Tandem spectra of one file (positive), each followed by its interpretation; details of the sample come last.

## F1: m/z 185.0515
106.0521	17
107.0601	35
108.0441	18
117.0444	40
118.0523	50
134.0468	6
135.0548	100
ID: Candidate ion formulas, none certain: C8H7F2N2O+ 0.38. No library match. Eluted at 370 s.

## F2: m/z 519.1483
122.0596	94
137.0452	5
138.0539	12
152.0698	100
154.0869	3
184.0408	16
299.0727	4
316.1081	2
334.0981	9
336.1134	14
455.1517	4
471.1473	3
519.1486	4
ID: Likely formula C24H24F2N4O5S ([M+H]+, ion C24H25F2N4O5S+). Likely class: Benzimidazoles. (p = 0.75). Eluted at 675 s.
Peaks: 138.0539: C7H8NO2+; 519.1486: C24H25F2N4O5S+ (precursor)
Candidates for C24H24F2N4O5S [M+H]+, with the chance of each: COc1ccnc(CSc2nc3cc(OC(F)F)ccc3n2Cc2nccc(OC)c2OC)c1OC, p=38%; COc1ccnc(CSc2nc3ccc(OC(F)F)cc3n2Cc2nccc(OC)c2OC)c1OC, p=14%; COc1cnc(Cn2c(SCc3nccc(OC)c3OC)nc3cc(OC(F)F)ccc32)cc1OC, p=6%; other, p=42%

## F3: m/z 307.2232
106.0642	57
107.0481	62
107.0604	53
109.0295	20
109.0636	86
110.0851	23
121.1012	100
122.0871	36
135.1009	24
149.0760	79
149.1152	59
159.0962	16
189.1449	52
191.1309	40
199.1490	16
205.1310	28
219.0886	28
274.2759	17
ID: Low-mass fragments fit 149.1152 C7H17O3+, 135.1009 C6H15O3+. Formula: undetermined. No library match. Eluted at 997 s.

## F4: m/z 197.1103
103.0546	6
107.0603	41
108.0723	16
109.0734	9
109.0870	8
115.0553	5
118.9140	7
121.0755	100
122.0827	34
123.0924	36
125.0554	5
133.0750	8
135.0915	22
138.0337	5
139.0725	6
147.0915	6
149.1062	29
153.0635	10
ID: Best ion formula, uncertain: C10H17N2S+. (p = 0.72). Eluted at 640 s.
Peaks: 103.0546: C8H7+; 107.0603: C6H7N2+; 121.0755: C7H9N2+; 123.0924: C7H11N2+; 133.0750: C8H9N2+; 135.0915: C8H11N2+; 147.0915: C9H11N2+; 149.1062: C9H13N2+

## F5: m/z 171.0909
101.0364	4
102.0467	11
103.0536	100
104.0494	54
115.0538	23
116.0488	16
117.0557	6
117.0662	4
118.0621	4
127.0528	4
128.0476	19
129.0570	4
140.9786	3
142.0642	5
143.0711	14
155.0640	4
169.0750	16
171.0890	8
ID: Best ion formula, uncertain: C11H11N2+. (p = 0.51). Eluted at 696 s.
Peaks: 103.0536: C8H7+; 104.0494: C7H6N+; 115.0538: C9H7+; 116.0488: C8H6N+; 127.0528: C10H7+; 128.0476: C9H6N+; 142.0642: C10H8N+; 171.0890: C11H11N2+ (precursor)

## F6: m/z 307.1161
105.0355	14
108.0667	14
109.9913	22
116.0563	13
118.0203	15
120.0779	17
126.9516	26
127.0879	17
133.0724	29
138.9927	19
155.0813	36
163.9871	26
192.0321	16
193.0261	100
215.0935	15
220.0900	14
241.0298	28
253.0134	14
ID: Likely formula C15H16N4O2 ([M+Na]+, ion C15H16N4NaO2+). Another ion of the same compound would help confirm this. (p = 0.71). Eluted at 321 s.
Peaks: 120.0779: C6H11NNa+

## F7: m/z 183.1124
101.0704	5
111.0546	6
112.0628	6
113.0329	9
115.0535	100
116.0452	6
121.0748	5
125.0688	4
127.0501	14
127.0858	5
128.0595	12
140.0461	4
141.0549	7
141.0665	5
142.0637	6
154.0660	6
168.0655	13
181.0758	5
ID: Likely formula C9H14N2O2 ([M+H]+, ion C9H15N2O2+). Eluted at 430 s.

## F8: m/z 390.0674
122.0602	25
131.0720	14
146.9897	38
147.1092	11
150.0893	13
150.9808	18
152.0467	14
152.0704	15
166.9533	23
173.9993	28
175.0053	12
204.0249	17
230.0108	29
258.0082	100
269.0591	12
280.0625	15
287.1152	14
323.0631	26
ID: Candidate ion formulas, none certain: C11H18N3NaO9P+ 0.12. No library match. Eluted at 587 s.

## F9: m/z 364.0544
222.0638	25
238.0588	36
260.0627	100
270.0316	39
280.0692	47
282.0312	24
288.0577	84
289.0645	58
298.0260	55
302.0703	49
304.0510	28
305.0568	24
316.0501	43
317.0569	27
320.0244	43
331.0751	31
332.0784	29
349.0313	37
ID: Likely formula C16H11F2N3O3S ([M+H]+, ion C16H12F2N3O3S+). (p = 0.75). Eluted at 686 s.
Peaks: 222.0638: C13H8N3O+; 238.0588: C13H8N3O2+; 302.0703: C15H10F2N3O2+; 304.0510: C14H8F2N3O3+; 305.0568: C15H11F2N2OS+; 316.0501: C15H8F2N3O3+

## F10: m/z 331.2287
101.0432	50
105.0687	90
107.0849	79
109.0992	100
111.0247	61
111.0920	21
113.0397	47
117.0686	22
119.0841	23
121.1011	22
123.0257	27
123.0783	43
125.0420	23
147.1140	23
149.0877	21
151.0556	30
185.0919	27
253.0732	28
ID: Best ion formula, uncertain: C21H31O3+. This spectrum alone may not be enough to confirm it. Some main peaks are unassigned, so the spectrum may be mixed. Eluted at 979 s.

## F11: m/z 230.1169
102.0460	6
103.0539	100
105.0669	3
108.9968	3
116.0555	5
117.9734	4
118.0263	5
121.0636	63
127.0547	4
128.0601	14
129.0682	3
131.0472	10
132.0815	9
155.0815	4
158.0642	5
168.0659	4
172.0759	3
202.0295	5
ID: Best ion formula, uncertain: C14H16NO2+. (p = 0.73). Eluted at 708 s.
Peaks: 103.0539: C8H7+; 121.0636: C8H9O+; 127.0547: C10H7+; 132.0815: C9H10N+

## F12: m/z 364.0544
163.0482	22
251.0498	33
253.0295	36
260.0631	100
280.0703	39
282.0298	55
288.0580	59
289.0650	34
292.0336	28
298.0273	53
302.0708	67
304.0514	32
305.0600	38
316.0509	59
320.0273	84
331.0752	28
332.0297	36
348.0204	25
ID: Likely formula C16H11F2N3O3S ([M+H]+, ion C16H12F2N3O3S+). (p = 0.75). Eluted at 988 s.
Peaks: 163.0482: C8H7N2O2+; 302.0708: C15H10F2N3O2+; 316.0509: C15H8F2N3O3+; 320.0273: C14H8F2N3O2S+; 332.0297: C15H8F2N3O2S+

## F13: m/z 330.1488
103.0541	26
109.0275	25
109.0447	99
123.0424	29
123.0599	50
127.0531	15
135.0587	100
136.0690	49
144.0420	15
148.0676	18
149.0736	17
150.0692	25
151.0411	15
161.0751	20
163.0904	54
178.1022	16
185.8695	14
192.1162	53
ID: Likely Paroxetine, Fc1ccc(C2CCNCC2COc2ccc3c(c2)OCO3)cc1 (C19H20FNO3, [M+H]+). (p = 0.78). Eluted at 646 s.
Peaks: 109.0275: C6H5O2+; 109.0447: C7H6F+ fluorobenzyl; 123.0424: C7H7O2+ (*c1ccc2c(c1)OCO2); 123.0599: C8H8F+; 127.0531: C10H7+; 135.0587: C9H8F+; 161.0751: C11H10F+; 163.0904: C11H12F+; 178.1022: C11H13FN+ (*C1CNCCC1c1ccc(F)cc1); 192.1162: C12H15FN+ (*CC1CNCCC1c1ccc(F)cc1)
Candidates for C19H20FNO3 [M+H]+, with the chance of each: Paroxetine, Fc1ccc(C2CCNCC2COc2ccc3c(c2)OCO3)cc1, p=78%; Fc1ccc(C2CCNCC2COc2ccc3cc2OCO3)cc1, p=6%; other, p=16%

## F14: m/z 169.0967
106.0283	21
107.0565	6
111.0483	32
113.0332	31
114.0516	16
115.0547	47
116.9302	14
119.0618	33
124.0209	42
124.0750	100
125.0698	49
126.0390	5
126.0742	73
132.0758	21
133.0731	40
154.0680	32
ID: Likely formula C8H12N2O2 ([M+H]+, ion C8H13N2O2+). Some main peaks are unassigned, so the spectrum may be mixed. Eluted at 144 s.

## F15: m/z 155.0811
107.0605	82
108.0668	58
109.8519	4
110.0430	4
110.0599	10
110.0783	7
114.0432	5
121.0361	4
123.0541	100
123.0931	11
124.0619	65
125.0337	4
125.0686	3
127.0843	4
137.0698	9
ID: [M+H]+ of C7H10N2O2; best candidate, uncertain: 5-(methoxymethyl)-2-methyl-1-oxidopyrazin-1-ium, COCc1c[n+]([O-])c(C)cn1. (p = 0.54). Eluted at 135 s.
Peaks: 107.0605: C6H7N2+; 110.0599: C6H8NO+; 123.0541: C6H7N2O+; 137.0698: C7H9N2O+
Candidates for C7H10N2O2 [M+H]+, with the chance of each: 5-(methoxymethyl)-2-methyl-1-oxidopyrazin-1-ium, COCc1c[n+]([O-])c(C)cn1, p=54%; other, p=46%

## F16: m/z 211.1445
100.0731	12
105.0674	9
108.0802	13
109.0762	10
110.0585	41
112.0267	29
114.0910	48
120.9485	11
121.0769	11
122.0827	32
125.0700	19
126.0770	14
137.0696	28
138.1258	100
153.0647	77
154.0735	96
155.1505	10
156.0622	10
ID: [M+H]+ of C11H18N2O2; a weak lead is Cyclo(proline-leucine), CC(C)CC1NC(=O)C2CCCN2C1=O or something close to it. (p = 0.69). Eluted at 458 s.
Peaks: 108.0802: C7H10N+; 109.0762: C6H9N2+; 110.0585: C6H8NO+; 114.0910: C6H12NO+; 121.0769: C7H9N2+; 125.0700: C6H9N2O+; 137.0696: C7H9N2O+; 138.1258: C9H16N+; 153.0647: C7H9N2O2+
Candidates for C11H18N2O2 [M+H]+, with the chance of each: Cyclo(proline-leucine), CC(C)CC1NC(=O)C2CCCN2C1=O, p=69%; other, p=31%

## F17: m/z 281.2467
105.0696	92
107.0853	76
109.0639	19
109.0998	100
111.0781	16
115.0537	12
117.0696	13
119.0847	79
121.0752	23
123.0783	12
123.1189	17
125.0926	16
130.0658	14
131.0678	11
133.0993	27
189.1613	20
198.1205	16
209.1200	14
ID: Likely formula C18H32O2 ([M+H]+, ion C18H33O2+). (p = 0.70). Eluted at 898 s.
Peaks: 105.0696: C8H9+; 107.0853: C8H11+; 109.0639: C7H9O+; 109.0998: C8H13+; 117.0696: C9H9+; 119.0847: C9H11+; 133.0993: C10H13+

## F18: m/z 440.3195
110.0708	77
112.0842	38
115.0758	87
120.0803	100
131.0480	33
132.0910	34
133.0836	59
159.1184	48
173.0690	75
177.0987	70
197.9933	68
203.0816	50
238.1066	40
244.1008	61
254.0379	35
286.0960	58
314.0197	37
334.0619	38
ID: Low-mass fragments fit 120.0803 C8H10N+, 115.0758 C6H11O2+. Possible markers: 120.0803 (phenylalanine immonium). Formula: undetermined. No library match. Eluted at 685 s.

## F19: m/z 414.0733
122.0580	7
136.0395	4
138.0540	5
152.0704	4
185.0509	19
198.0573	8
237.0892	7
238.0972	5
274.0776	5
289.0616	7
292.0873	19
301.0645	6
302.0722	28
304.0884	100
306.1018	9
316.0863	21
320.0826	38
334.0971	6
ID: Candidate ion formulas, none certain: C17H15F3N3O4S+ 0.12. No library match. Eluted at 654 s.

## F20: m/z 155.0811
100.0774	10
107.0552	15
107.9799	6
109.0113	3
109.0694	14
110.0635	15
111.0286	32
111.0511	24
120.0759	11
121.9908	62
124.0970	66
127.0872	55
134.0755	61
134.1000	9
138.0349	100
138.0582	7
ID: Best ion formula, uncertain: C7H11N2O2+. Some main peaks are unassigned, so the spectrum may be mixed. Eluted at 321 s.

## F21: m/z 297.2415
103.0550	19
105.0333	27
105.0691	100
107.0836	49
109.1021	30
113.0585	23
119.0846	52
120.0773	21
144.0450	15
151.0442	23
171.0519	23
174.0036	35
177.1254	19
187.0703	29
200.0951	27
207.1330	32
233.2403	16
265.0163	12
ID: Best ion formula, uncertain: C18H33O3+. (p = 0.86). Eluted at 991 s.
Peaks: 103.0550: C8H7+; 105.0333: C7H5O+; 105.0691: C8H9+; 109.1021: C8H13+; 113.0585: C6H9O2+; 119.0846: C9H11+

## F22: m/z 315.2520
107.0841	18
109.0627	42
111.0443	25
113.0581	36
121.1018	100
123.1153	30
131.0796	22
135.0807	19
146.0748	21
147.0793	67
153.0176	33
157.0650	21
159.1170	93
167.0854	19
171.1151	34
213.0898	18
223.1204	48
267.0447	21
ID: Best ion formula, uncertain: C18H35O4+. (p = 0.58). Eluted at 949 s.
Peaks: 107.0841: C8H11+; 111.0443: C6H7O2+; 113.0581: C6H9O2+; 121.1018: C9H13+; 123.1153: C9H15+; 135.0807: C9H11O+; 147.0793: C10H11O+; 159.1170: C12H15+; 171.1151: C13H15+

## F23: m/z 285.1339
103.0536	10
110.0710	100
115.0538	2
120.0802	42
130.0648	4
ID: Best ion formula, uncertain: C15H17N4O2+. (p = 0.86). Eluted at 320 s.
Peaks: 103.0536: C8H7+; 110.0710: C5H8N3+; 120.0802: C8H10N+; 130.0648: C9H8N+
Candidates, with the chance of each: Phe-his, NC(Cc1ccccc1)C(=O)NC(Cc1cnc[nH]1)C(=O)O as [M+H-H2O]+, p=30%; CYCLO(-HIS-PHE), O=C1NC(Cc2cnc[nH]2)C(=O)NC1Cc1ccccc1 as [M+H]+, p=30%; other, p=40%

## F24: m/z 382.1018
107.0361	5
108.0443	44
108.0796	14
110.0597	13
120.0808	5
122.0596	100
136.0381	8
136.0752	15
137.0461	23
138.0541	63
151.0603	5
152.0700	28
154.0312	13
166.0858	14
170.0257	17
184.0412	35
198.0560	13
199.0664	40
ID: Likely formula C17H17F2N3O3S ([M+H]+, ion C17H18F2N3O3S+). Likely class: Benzimidazoles. (p = 0.90). Eluted at 633 s.
Peaks: 108.0796: C7H10N+; 136.0381: C7H6NO2+; 138.0541: C7H8NO2+; 170.0257: C7H8NO2S+
Candidates for C17H17F2N3O3S [M+H]+, with the chance of each: COc1ccnc(CSc2nc3ccc(OC(F)F)cc3n2C)c1OC, p=8%; COc1ccnc(CSc2nc3cc(OC(F)F)ccc3n2C)c1OC, p=6%; COc1cnc(CSc2nc3ccc(OC(F)F)cc3[nH]2)c(C)c1OC, p=6%; other, p=80%

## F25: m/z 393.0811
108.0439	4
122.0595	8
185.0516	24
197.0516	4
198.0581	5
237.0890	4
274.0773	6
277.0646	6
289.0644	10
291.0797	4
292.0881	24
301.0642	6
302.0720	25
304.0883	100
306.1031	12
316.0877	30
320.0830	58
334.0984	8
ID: Candidate ion formulas, none certain: C20H14FN4O2S+ 0.89. Top candidate: [M+H]+ of C20H13FN4O2S. If C20H14FN4O2S+: assigned ions: 334.0984 C19H13FN3O2+, 306.1031 C18H13FN3O+, 277.0646 C18H10FO2+, 274.0773 C17H9FN3+, 197.0516 C12H6FN2+, 185.0516 C11H6FN2+. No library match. Eluted at 611 s.

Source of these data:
Study organism: Environmental
Acquired on: Agilent 6545 LC/Q-TOF
Treatment: Pantoprazole
Medium: GAM medium
Data set: Drug metabolism by the human gut microbiome
MassIVE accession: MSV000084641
